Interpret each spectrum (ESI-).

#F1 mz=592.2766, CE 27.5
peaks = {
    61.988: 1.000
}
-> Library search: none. Ranked ion formulas (unconfirmed): C30H42NO11- 0.75.

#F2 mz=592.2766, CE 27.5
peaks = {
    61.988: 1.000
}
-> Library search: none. Ranked ion formulas (unconfirmed): C30H42NO11- 0.75.

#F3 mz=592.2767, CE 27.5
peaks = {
    549.273: (0.137, "C29H41O10-"),
    533.304: 0.069,
    532.282: 0.054,
    474.185: 0.097,
    400.243: 0.083,
    399.238: 0.050,
    251.166: (0.059, "C15H23O3-"),
    191.057: (0.046, "C7H11O6-"),
    101.024: (0.092, "C4H5O3-"),
    89.024: (0.094, "C3H5O3-"),
    85.030: (0.067, "C4H5O2-"),
    75.009: (0.058, "C2H3O3-"),
    73.030: (0.106, "C3H5O2-"),
    72.993: (0.048, "C2HO3-"),
    71.014: (0.135, "C3H3O2-"),
    69.069: 0.074,
    61.988: 1.000,
    59.014: (0.237, "C2H3O2-")
}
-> Tentative composition C30H42NO11-.

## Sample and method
Source given for the study: Schisandra chinensis
Mass spectrometer: Q Exactive
Project: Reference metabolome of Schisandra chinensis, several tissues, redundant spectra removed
